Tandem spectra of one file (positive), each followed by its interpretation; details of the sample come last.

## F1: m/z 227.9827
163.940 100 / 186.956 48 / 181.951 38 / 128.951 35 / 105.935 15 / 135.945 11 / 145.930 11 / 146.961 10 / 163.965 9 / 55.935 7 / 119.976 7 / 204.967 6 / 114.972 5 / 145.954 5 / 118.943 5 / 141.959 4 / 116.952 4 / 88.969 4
Likely inorganic or metal-containing ion. Retention time: 13.1 min.

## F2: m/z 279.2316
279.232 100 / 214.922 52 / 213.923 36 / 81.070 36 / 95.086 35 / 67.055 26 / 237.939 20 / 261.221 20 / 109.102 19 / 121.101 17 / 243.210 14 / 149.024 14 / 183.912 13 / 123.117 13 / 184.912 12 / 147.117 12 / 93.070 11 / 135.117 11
The ion is C18H31O2+. Class: Fatty Acyls. Retention time: 12.8 min.
Fragment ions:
  279.232 precursor
  261.221 C18H29O+ (H2O lost)
  147.117 C11H15+
  135.117 C10H15+
  123.117 C9H15+
  121.101 C9H13+
  109.102 C8H13+
  95.086 C7H11+
  93.070 C7H9+
  81.070 C6H9+
  67.055 C5H7+

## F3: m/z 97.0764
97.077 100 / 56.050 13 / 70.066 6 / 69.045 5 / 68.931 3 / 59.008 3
Best ion formula, uncertain: C5H9N2+. Retention time: 14.5 min.
Fragment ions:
  97.077 precursor
  70.066 C4H8N+ (HCN lost)
  69.045 C3H5N2+ (C2H4 lost)
  56.050 C3H6N+ (C2H3N lost)

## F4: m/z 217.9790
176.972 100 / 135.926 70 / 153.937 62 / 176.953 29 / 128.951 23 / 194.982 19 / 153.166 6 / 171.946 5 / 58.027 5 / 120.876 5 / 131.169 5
Likely inorganic or metal-containing ion. Retention time: 14.4 min.

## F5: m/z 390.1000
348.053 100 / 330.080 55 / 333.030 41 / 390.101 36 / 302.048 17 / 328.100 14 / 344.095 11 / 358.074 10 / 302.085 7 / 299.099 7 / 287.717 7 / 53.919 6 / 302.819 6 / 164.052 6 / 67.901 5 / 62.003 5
Losses from the precursor: C3H6 to 348.053, CH2O2 to 344.095, C2H4O2 to 330.080. Candidate ion formulas, none certain: C19H20NO6S+ (79% of fragment height). Top candidate: [M+H]+ of C19H19NO6S. Under C19H20NO6S+: fragment formulas: 358.074 C18H16NO5S+, 348.053 C16H14NO6S+, 344.095 C18H18NO4S+, 330.080 C17H16NO4S+, 328.100 C18H18NO3S+, 302.085 C16H16NO3S+, 302.048 C15H12NO4S+, 62.003 C4N+. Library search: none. Retention time: 13.1 min.

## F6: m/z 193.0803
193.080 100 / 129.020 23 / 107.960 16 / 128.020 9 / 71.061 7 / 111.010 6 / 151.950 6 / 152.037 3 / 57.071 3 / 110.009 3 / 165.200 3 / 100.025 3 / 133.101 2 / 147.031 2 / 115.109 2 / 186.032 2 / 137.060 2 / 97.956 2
Small ions: 133.101 C10H13+. No formula scored well. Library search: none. Retention time: 12.6 min.

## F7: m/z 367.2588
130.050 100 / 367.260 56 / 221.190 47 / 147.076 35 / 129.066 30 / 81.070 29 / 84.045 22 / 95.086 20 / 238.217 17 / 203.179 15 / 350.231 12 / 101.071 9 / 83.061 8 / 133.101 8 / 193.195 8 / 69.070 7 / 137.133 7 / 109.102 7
Ion C20H35N2O4+, likely [M+H]+ of C20H34N2O4; structure open. Class: Carboxylic acids and derivatives. Retention time: 14.2 min.
Fragment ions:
  367.260 precursor
  238.217 C15H28NO+
  221.190 C15H25O+
  203.179 C15H23+
  193.195 C14H25+
  147.076 C5H11N2O3+
  137.133 C10H17+
  133.101 C10H13+
  130.050 C5H8NO3+
  129.066 C5H9N2O2+
  109.102 C8H13+
  101.071 C4H9N2O+
  95.086 C7H11+
  84.045 C4H6NO+
  83.061 C4H7N2+
  81.070 C6H9+
  69.070 C5H9+

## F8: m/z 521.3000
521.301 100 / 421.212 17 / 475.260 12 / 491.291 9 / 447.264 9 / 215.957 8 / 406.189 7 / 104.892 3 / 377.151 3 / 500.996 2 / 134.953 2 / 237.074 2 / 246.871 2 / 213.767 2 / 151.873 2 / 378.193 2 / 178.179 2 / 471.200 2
Losses from the precursor: CH2O to 491.291, C2H6O to 475.260. No formula scored well. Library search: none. Retention time: 13.2 min.

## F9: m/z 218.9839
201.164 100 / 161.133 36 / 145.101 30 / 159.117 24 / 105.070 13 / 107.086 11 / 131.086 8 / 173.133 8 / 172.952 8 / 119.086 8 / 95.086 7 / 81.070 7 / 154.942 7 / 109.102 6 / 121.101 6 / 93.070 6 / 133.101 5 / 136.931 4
No formula scored well. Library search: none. Retention time: 13.4 min.

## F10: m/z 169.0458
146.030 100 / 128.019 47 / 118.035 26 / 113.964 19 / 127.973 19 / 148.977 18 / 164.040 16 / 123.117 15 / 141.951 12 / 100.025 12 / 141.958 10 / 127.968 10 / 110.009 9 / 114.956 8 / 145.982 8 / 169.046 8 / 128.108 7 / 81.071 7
Reads as magnesium adduct ion (MgC5H9N2O3+). This scan alone may not settle the call. Retention time: 12.8 min.

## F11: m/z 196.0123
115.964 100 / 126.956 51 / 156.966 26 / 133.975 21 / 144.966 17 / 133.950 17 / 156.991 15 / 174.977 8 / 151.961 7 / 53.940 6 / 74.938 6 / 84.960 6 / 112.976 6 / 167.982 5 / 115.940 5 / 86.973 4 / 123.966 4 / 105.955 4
Likely inorganic or metal-containing ion. Retention time: 12.8 min.

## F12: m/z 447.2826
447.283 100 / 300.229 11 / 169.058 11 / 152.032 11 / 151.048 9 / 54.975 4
Ion C23H40N2NaO5+, likely [M+Na]+ of C23H40N2O5; structure open. Class: Carboxylic acids and derivatives. Retention time: 12.8 min.
Fragment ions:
  447.283 precursor
  300.229 C18H31NNaO+
  169.058 C5H10N2NaO3+
  152.032 C5H7NNaO3+
  151.048 C5H8N2NaO2+

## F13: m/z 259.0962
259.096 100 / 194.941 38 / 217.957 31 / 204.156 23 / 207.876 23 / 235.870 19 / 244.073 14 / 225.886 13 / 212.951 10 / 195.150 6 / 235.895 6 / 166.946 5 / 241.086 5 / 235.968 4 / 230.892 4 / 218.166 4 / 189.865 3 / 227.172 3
Losses from the precursor: H2O to 241.086. No formula scored well. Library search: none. Retention time: 12.6 min.

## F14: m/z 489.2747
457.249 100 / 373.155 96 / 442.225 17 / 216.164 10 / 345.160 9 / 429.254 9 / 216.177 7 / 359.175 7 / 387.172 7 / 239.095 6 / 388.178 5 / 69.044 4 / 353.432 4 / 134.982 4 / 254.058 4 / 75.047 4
Best ion formula, uncertain: C30H37N2O4+. Retention time: 13.8 min.
Fragment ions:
  457.249 C29H33N2O3+ (CH4O lost)
  442.225 C28H30N2O3+•
  429.254 C28H33N2O2+ (C2H4O2 lost)
  387.172 C24H23N2O3+
  373.155 C23H21N2O3+
  359.175 C23H23N2O2+
  345.160 C22H21N2O2+
  69.044 C3H5N2+

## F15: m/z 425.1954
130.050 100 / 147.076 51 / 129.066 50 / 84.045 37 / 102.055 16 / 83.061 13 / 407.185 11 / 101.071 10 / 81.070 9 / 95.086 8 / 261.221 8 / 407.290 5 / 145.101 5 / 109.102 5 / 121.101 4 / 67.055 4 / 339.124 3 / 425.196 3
Best ion formula, uncertain: C25H29O6+. This scan alone may not settle the call. Some main peaks are unassigned, so the spectrum may be mixed. Retention time: 12.5 min.

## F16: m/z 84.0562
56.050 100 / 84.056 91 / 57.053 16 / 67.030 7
Ion C3H6N3+, likely [M+H]+ of C3H5N3; structure open. Retention time: 14.2 min.

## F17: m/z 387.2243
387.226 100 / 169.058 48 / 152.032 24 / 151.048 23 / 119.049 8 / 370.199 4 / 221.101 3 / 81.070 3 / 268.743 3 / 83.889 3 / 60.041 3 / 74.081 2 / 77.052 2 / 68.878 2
Best ion formula, uncertain: C20H32N2NaO4+. Retention time: 13.1 min.
Fragment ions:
  387.226 precursor
  370.199 C20H29NNaO4+ (NH3 lost)
  169.058 C5H10N2NaO3+
  152.032 C5H7NNaO3+
  151.048 C5H8N2NaO2+
  119.049 C8H7O+
  81.070 C6H9+

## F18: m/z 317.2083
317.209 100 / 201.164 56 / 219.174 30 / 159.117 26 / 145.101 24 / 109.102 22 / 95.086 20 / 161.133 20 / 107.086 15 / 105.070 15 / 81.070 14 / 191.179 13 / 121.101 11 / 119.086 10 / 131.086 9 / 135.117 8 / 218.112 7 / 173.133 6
Ion C18H30NaO3+, likely [M+Na]+ of C18H30O3; structure open. Another ion of the same compound would help confirm this. Retention time: 14.5 min.
Fragment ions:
  317.209 precursor
  219.174 C15H23O+ (C3H7NaO2 lost)
  201.164 C15H21+
  191.179 C14H23+
  173.133 C13H17+
  161.133 C12H17+
  159.117 C12H15+
  145.101 C11H13+
  135.117 C10H15+
  131.086 C10H11+
  121.101 C9H13+
  119.086 C9H11+
  109.102 C8H13+
  107.086 C8H11+
  105.070 C8H9+
  95.086 C7H11+
  81.070 C6H9+

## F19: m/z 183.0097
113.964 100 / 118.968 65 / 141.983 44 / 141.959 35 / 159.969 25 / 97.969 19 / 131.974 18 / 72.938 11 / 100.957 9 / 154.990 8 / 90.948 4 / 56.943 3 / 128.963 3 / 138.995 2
Likely inorganic or metal-containing ion. Retention time: 13.4 min.

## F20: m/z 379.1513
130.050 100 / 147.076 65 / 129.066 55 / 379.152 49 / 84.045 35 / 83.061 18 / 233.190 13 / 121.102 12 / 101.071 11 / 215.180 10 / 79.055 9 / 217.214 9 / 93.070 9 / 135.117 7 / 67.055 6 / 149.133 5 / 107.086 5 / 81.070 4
Best ion formula, uncertain: C18H23N2O7+. Retention time: 13.5 min.
Fragment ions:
  379.152 precursor
  215.180 C16H23+
  149.133 C11H17+
  147.076 C5H11N2O3+
  135.117 C10H15+
  130.050 C5H8NO3+
  129.066 C5H9N2O2+
  121.102 C9H13+
  107.086 C8H11+
  101.071 C4H9N2O+
  93.070 C7H9+
  84.045 C4H6NO+
  83.061 C4H7N2+
  81.070 C6H9+
  79.055 C6H7+
  67.055 C5H7+

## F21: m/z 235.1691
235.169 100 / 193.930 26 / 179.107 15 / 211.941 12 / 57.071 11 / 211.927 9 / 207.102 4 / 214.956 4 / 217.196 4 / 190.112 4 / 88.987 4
Best ion formula, uncertain: C15H23O2+. May be an in-source fragment. Retention time: 14.4 min.

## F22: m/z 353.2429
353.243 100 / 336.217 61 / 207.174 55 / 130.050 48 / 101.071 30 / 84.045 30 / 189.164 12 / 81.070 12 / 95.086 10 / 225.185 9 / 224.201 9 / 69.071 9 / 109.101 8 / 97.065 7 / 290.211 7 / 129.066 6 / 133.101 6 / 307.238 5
Ion C19H33N2O4+, likely [M+H]+ of C19H32N2O4; structure open. Class: Carboxylic acids and derivatives. Retention time: 13.6 min.
Fragment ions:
  353.243 precursor
  336.217 C19H30NO4+ (NH3 lost)
  307.238 C18H31N2O2+ (CH2O2 lost)
  290.211 C18H28NO2+ (CH5NO2 lost)
  225.185 C14H25O2+
  224.201 C14H26NO+
  207.174 C14H23O+
  189.164 C14H21+
  133.101 C10H13+
  130.050 C5H8NO3+
  129.066 C5H9N2O2+
  109.101 C8H13+
  101.071 C4H9N2O+
  97.065 C6H9O+
  95.086 C7H11+
  84.045 C4H6NO+
  81.070 C6H9+
  69.071 C5H9+

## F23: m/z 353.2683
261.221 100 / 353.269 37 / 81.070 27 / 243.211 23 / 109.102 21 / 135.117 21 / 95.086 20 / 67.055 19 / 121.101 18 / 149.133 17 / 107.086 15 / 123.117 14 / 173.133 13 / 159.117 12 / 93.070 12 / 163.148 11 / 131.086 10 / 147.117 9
A weak lead: MG 18:3, C21H36O4, [M+H]+. Retention time: 13.4 min.
Fragment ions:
  353.269 precursor
  261.221 C18H29O+ (C3H8O3 lost)
  243.211 C18H27+
  173.133 C13H17+
  163.148 C12H19+
  159.117 C12H15+
  149.133 C11H17+
  147.117 C11H15+
  135.117 C10H15+
  131.086 C10H11+
  123.117 C9H15+
  121.101 C9H13+
  109.102 C8H13+
  107.086 C8H11+
  95.086 C7H11+
  93.070 C7H9+
  81.070 C6H9+
  67.055 C5H7+

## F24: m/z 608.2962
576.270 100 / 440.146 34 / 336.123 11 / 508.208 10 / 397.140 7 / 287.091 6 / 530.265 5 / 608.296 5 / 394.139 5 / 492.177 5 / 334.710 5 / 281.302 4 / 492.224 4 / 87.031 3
Losses from the precursor: CH4O to 576.270. Candidate ion formulas, none certain: C33H42N3O8+ (85% of fragment height). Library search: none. Retention time: 13.6 min.

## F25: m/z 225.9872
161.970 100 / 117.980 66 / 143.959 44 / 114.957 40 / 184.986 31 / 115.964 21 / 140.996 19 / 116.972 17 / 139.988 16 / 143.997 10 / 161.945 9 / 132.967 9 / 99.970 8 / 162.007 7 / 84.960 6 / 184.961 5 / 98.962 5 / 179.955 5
Likely inorganic or metal-containing ion. Retention time: 14.4 min.

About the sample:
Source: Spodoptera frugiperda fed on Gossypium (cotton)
Mass spectrometer: Q Exactive
Preparation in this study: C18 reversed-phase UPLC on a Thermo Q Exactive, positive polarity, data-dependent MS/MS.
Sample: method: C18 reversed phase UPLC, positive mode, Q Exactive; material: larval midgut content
Project: Massive Cotton pos gutcontent faeces
